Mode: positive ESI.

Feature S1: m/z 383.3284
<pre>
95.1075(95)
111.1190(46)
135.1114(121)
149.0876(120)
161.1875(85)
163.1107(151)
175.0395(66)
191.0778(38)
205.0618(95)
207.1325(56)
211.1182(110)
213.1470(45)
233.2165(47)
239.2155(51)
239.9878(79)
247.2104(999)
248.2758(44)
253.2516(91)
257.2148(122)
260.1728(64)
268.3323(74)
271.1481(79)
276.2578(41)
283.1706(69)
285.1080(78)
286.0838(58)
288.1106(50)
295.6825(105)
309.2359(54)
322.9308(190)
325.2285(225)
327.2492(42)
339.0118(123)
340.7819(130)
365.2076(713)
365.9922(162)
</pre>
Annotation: Fragments with one fitting formula: 163.1107 C11H15O+, 135.1114 C5H15N2O2+. Eluted at 1.3 min.

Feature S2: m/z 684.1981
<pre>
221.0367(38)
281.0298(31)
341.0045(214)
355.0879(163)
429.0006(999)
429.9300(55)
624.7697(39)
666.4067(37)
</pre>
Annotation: Reads as siloxane background ion. This scan alone may not settle the call. Eluted at 1.4 min.

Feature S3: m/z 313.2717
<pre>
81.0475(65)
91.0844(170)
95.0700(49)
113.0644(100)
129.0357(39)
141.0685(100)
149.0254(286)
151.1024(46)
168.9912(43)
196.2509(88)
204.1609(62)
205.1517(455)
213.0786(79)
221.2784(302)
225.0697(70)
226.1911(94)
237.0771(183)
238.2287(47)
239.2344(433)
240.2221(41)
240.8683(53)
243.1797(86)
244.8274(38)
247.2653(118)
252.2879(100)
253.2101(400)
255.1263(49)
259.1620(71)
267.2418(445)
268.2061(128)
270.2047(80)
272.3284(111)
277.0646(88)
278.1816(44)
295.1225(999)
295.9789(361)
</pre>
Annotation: Tentative composition C19H37O3+. This scan alone may not settle the call. Some main peaks are unassigned, so the spectrum may be mixed. Eluted at 1.1 min.

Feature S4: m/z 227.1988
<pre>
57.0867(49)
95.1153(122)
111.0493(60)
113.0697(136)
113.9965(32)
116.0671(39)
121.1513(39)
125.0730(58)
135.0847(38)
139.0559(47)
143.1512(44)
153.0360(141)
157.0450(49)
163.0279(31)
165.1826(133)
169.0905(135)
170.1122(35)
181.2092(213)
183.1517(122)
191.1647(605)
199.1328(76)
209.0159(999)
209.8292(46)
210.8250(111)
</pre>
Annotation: Ion formula C14H27O2+; adduct and structure open. This scan alone may not settle the call. Some main peaks are unassigned, so the spectrum may be mixed. Eluted at 1.0 min.

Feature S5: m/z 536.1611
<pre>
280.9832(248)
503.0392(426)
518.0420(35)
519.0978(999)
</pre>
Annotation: Reads as siloxane background ion. This scan alone may not settle the call. Eluted at 1.2 min.

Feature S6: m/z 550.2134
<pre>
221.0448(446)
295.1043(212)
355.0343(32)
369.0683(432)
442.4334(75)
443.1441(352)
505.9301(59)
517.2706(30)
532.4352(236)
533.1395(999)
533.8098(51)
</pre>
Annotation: Reads as siloxane background ion. This scan alone may not settle the call. Eluted at 1.4 min.

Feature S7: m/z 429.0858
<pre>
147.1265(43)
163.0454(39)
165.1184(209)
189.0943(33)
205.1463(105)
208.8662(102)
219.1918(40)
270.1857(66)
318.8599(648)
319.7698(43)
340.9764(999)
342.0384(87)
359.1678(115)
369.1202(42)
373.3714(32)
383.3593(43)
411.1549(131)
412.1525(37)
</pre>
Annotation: Reads as siloxane background ion. This scan alone may not settle the call. Eluted at 1.0 min.

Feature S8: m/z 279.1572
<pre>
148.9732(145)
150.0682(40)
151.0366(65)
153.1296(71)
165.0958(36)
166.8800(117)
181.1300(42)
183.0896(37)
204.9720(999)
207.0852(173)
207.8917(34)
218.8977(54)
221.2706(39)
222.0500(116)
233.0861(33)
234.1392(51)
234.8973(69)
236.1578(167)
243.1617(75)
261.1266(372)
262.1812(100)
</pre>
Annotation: Tentative composition C16H23O4+. This scan alone may not settle the call. Some main peaks are unassigned, so the spectrum may be mixed. Eluted at 1.4 min.

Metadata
Source: Mus musculus
Study design: Lipidomics of mouse lungs during normal postnatal development, comparing post-natal day 7, day 14 and adult animals. Lipid fractions from a modified Folch extraction were analysed by LC-MS/MS.
Method: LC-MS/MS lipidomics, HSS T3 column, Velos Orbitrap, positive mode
Strain: C57BL/6J
Material: lung
Project: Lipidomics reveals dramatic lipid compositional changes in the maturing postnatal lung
